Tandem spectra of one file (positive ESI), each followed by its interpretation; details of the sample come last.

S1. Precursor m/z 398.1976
'116.0705','407' C5H10NO2+; '134.0269','1000' C4H8NO2S+; '148.0425','389' C5H10NO2S+; '153.0369','193' C8H9OS+; '155.0161','198' C7H7O2S+; '193.0316','260' C10H9O2S+; '211.0422','511' C10H11O3S+; '211.0777','238' C11H15O2S+; '239.1100','231' C13H19O2S+; '295.1717','515' C17H27O2S+; '297.0783','853' C14H17O5S+; '338.1779','340' C18H28NO3S+ loss of C2H4O2; '367.1567','271' C19H27O5S+ loss of CH5N; '398.1983','980' C20H32NO5S+ precursor.
Call: Ion C20H32NO5S+, likely [M+H]+ of C20H31NO5S; structure open. It comes off at 4.3 min.

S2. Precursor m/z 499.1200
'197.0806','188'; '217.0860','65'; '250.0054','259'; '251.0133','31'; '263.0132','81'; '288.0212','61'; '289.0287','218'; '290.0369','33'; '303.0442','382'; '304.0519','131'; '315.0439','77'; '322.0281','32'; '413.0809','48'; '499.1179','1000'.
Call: Ranked ion formulas (unconfirmed): C20H23N2O13+ 0.45. It comes off at 4.9 min.

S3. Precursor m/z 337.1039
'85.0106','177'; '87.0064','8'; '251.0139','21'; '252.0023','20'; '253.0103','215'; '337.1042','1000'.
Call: Ranked ion formulas (unconfirmed): C16H21N2O2S2+ 0.30. It comes off at 5.0 min.

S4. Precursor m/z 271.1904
'83.0857','170' C6H11+; '95.0854','116' C7H11+; '97.0285','146' C5H5O2+; '105.0701','240' C8H9+; '107.0853','333' C8H11+; '109.0649','314' C7H9O+; '111.0439','135' C6H7O2+; '111.0804','162' C7H11O+; '135.0807','121' C9H11O+; '149.1322','143' C11H17+; '153.0910','689' C9H13O2+; '197.1535','192' C12H21O2+ loss of C3H6O2; '209.1538','669' C13H21O2+ loss of C2H6O2; '271.1894','1000' C15H27O4+ precursor.
Call: Ion C15H27O4+, likely [M+H]+ of C15H26O4; structure open. It comes off at 4.1 min.
Possible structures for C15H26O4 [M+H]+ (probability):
- Ethylene brassylate, O=C1CCCCCCCCCCCC(=O)OCCO1 (16%)
- ethyl 8-tert-butyl-1,4-dioxaspiro[4.5]decane-6-carboxylate, CCOC(=O)C1CC(C(C)(C)C)CCC12OCCO2 (4%)
- something else (80%)

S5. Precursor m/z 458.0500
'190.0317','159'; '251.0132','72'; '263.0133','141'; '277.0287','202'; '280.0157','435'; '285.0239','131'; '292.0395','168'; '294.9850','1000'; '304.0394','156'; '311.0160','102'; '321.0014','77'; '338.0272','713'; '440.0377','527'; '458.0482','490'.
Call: Ranked ion formulas (unconfirmed): C16H16N3O11S+ 0.39. Neutral losses: H2O to 440.0377. It comes off at 4.6 min.

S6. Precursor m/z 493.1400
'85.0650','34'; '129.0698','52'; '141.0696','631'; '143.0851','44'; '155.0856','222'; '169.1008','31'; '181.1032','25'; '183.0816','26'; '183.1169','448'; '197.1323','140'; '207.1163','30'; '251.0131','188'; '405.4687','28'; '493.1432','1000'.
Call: Ranked ion formulas (unconfirmed): C29H21N2O6+ 0.16. Low-mass fragments fit 155.0856 C12H11+, 143.0851 C11H11+, 141.0696 C11H9+, 129.0698 C10H9+, 85.0650 C5H9O+. It comes off at 4.9 min.

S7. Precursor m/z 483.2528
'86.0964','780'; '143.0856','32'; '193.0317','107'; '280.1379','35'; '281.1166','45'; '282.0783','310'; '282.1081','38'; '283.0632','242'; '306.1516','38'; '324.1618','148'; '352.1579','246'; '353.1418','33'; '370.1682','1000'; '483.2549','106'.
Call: Ranked ion formulas (unconfirmed): C24H39N2O6S+ 0.18. Low-mass fragments fit 86.0964 C5H12N+. Commonly read as 86.0964 (leucine or isoleucine immonium), though other structures fit. It comes off at 4.3 min.

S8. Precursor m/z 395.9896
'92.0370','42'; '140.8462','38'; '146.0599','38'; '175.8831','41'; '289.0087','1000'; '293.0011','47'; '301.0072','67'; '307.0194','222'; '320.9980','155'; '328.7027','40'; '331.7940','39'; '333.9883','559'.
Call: Unassigned. It comes off at 2.8 min.

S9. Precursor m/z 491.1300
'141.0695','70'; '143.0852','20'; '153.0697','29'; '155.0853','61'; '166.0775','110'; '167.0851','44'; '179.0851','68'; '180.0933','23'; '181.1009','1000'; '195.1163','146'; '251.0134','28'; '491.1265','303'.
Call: Ranked ion formulas (unconfirmed): C20H28O12P+ 0.41; C22H23N2O11+ 0.38. Low-mass fragments fit 155.0853 C12H11+, 141.0695 C11H9+. It comes off at 5.0 min.

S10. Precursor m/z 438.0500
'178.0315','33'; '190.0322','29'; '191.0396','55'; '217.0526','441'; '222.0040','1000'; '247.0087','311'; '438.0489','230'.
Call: Ranked ion formulas (unconfirmed): C18H16NO10S+ 0.57. It comes off at 4.5 min.

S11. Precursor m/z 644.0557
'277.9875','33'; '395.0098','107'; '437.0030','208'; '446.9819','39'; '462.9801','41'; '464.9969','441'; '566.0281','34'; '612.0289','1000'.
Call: Ranked ion formulas (unconfirmed): C18H23NNaO23+ 0.18. Neutral losses: CH4O to 612.0289. It comes off at 3.9 min.

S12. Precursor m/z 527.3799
'84.0808','266' C5H10N+; '101.1073','27'; '129.1020','1000' C6H13N2O+; '186.1236','47' C8H16N3O2+; '244.1656','68' C11H22N3O3+; '527.3801','148' C27H51N4O6+ precursor.
Call: Best ion formula, uncertain: C27H51N4O6+. It comes off at 4.3 min.

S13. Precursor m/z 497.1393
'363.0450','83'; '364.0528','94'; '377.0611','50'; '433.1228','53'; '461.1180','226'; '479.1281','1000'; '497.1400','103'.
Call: Ranked ion formulas (unconfirmed): C21H25N2O12+ 0.72. Top candidate: [M+H]+ of C21H24N2O12. If C21H25N2O12+: fragment formulas: 479.1281 C21H23N2O11+, 461.1180 C21H21N2O10+, 433.1228 C20H21N2O9+, 377.0611 C16H13N2O9+, 363.0450 C15H11N2O9+. Neutral losses: H2O to 479.1281, 2 H2O to 461.1180. It comes off at 5.1 min.

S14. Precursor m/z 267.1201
'96.9806','38'; '127.8830','47'; '235.0933','174' C11H16NaO4+ loss of CH4O; '267.1194','1000' C12H20NaO5+ precursor.
Call: Best ion formula, uncertain: C12H20NaO5+. It comes off at 3.9 min.

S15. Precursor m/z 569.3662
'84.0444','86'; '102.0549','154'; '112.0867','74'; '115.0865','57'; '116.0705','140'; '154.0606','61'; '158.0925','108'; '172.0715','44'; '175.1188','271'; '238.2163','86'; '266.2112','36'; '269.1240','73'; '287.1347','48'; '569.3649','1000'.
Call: Ranked ion formulas (unconfirmed): C27H49N6O7+ 0.62. Top candidate: [M+H]+ of C27H48N6O7. If C27H49N6O7+: assigned ions: 287.1347 C11H19N4O5+, 269.1240 C11H17N4O4+, 266.2112 C16H28NO2+, 238.2163 C15H28NO+, 175.1188 C6H15N4O2+, 172.0715 C6H10N3O3+, 158.0925 C6H12N3O2+, 154.0606 C6H8N3O2+, 116.0705 C5H10NO2+, 115.0865 C5H11N2O+, 112.0867 C5H10N3+, 102.0549 C4H8NO2+, 84.0444 C4H6NO+. It comes off at 4.3 min.

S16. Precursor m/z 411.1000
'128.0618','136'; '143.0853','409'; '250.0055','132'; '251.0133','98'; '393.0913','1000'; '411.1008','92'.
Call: Ranked ion formulas (unconfirmed): C24H16ClN4O+ 0.52. Top candidate: [M+H]+ of C24H15ClN4O. Low-mass fragments fit 143.0853 C11H11+. It comes off at 4.9 min.

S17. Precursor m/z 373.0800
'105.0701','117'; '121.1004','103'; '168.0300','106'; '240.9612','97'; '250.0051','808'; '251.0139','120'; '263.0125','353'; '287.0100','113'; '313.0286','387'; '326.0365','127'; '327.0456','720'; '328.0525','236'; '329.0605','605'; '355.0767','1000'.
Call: Low-mass fragments fit 121.1004 C9H13+, 105.0701 C8H9+. It comes off at 5.1 min.

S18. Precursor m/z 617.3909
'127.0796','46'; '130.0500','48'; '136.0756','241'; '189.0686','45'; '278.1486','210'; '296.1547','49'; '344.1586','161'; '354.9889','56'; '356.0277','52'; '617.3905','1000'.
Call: Low-mass fragments fit 136.0756 C8H10NO+, 130.0500 C5H8NO3+. Commonly read as 136.0756 (tyrosine immonium), though other structures fit. It comes off at 5.0 min.

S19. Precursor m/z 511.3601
'112.0868','48' C5H10N3+; '115.0863','81' C5H11N2O+; '116.0702','23' C5H10NO2+; '127.0863','14' C6H11N2O+; '140.0814','135' C6H10N3O+; '158.0923','117' C6H12N3O2+; '175.1187','78' C6H15N4O2+; '183.1736','12'; '212.1391','36' C10H18N3O2+; '215.1136','12'; '255.1447','319' C11H19N4O3+; '272.1713','30' C11H22N5O3+; '312.1652','14' C13H22N5O4+; '511.3593','1000' C25H47N6O5+ precursor.
Call: Best ion formula, uncertain: C25H47N6O5+. It comes off at 4.2 min.

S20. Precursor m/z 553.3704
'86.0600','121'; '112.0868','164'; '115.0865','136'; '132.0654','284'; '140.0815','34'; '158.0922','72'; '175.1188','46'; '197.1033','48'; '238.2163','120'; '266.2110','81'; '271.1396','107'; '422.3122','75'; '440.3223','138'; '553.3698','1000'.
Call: Ranked ion formulas (unconfirmed): C27H49N6O6+ 0.16. Low-mass fragments fit 158.0922 C6H12N3O2+, 140.0815 C6H10N3O+, 132.0654 C5H10NO3+, 115.0865 C5H11N2O+, 112.0868 C5H10N3+, 86.0600 C4H8NO+. It comes off at 4.3 min.

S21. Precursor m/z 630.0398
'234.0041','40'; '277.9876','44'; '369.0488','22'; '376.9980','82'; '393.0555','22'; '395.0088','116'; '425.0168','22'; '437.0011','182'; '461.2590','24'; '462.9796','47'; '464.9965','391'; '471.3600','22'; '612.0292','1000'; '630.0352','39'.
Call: Ranked ion formulas (unconfirmed): C23H20NO18S+ 0.43. Neutral losses: H2O to 612.0292. It comes off at 3.5 min.

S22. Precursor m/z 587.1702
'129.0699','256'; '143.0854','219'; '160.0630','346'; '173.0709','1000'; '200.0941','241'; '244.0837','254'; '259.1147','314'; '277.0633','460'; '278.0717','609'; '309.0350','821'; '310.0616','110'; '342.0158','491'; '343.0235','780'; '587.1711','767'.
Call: Ranked ion formulas (unconfirmed): C24H31N2O15+ 0.10. Low-mass fragments fit 143.0854 C11H11+, 129.0699 C10H9+. It comes off at 4.5 min.

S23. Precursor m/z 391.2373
'97.0649','45' C6H9O+; '123.0789','120'; '124.0825','43'; '131.0855','66' C10H11+; '143.0854','1000' C11H11+; '144.0114','24'; '145.1010','86' C11H13+; '147.0914','263' C9H11N2+; '149.0231','138'; '176.0372','23'; '209.1322','251' C16H17+; '227.1429','303' C16H19O+; '245.1533','413' C16H21O2+; '353.1425','21'.
Call: Best ion formula, uncertain: C25H31N2O2+. It comes off at 4.2 min.

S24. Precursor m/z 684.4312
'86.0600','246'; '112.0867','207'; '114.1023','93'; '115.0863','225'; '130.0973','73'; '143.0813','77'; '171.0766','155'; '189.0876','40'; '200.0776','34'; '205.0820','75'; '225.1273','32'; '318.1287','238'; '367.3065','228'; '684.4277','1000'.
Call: Low-mass fragments fit 143.0813 C6H11N2O2+, 130.0973 C5H12N3O+, 115.0863 C5H11N2O+, 114.1023 C5H12N3+, 112.0867 C5H10N3+, 86.0600 C4H8NO+. It comes off at 4.3 min.

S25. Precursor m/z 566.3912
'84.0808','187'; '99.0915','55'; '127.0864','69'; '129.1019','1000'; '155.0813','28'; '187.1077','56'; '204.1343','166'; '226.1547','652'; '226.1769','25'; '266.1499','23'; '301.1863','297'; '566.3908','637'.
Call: Ranked ion formulas (unconfirmed): C29H52N5O6+ 0.25. Low-mass fragments fit 99.0915 C5H11N2+, 84.0808 C5H10N+. Commonly read as 84.0808 (lysine or pipecolate immonium), though other structures fit. It comes off at 4.3 min.

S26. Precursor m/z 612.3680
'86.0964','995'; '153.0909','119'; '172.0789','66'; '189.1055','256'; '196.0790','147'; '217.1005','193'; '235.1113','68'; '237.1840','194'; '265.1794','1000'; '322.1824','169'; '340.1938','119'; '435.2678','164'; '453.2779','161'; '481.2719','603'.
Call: Low-mass fragments fit 86.0964 C5H12N+. Commonly read as 86.0964 (leucine or isoleucine immonium), though other structures fit. It comes off at 4.4 min.

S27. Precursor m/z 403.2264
'81.0699','299' C6H9+; '95.0854','388' C7H11+; '107.0853','138' C8H11+; '109.1010','287' C8H13+; '116.0163','612' C4H6NOS+; '125.0958','136' C8H13O+; '133.1009','143' C10H13+; '144.0112','403' C5H6NO2S+; '162.0218','1000' C5H8NO3S+; '165.1637','265' C12H21+; '189.1635','299' C14H21+; '207.1742','713' C14H23O+; '300.1982','167' C16H30NO2S+; '386.1996','185' C19H32NO5S+ loss of NH3.
Call: Ion C19H35N2O5S+, likely [M+H]+ of C19H34N2O5S; structure open. Class: Carboxylic acids and derivatives. It comes off at 4.2 min.

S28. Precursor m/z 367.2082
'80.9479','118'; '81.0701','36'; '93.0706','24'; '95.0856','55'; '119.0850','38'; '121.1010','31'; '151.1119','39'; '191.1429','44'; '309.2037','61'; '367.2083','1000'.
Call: Low-mass fragments fit 151.1119 C10H15O+, 121.1010 C9H13+, 119.0850 C9H11+, 95.0856 C7H11+, 93.0706 C7H9+, 81.0701 C6H9+. It comes off at 5.2 min.

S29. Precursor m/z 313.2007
'81.0700','268' C6H9+; '85.1012','518' C6H13+; '93.0696','173' C7H9+; '95.0854','464' C7H11+; '97.0649','229' C6H9O+; '109.1012','282' C8H13+; '113.0958','488' C7H13O+; '121.1010','174' C9H13+; '135.1167','221' C10H15+; '141.0544','584' C7H9O3+; '177.1640','385' C13H21+; '195.1741','449' C13H23O+; '248.9003','172'; '281.1744','1000' C16H25O4+ loss of CH4O.
Call: Ion C17H29O5+, likely [M+H]+ of C17H28O5; structure open. It comes off at 4.8 min.

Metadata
Species: Pseudomonas
Acquired on: Q Exactive
Study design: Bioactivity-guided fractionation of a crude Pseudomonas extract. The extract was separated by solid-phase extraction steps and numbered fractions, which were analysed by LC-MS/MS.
Fraction: 17
Study: Fractions Pseudomonas
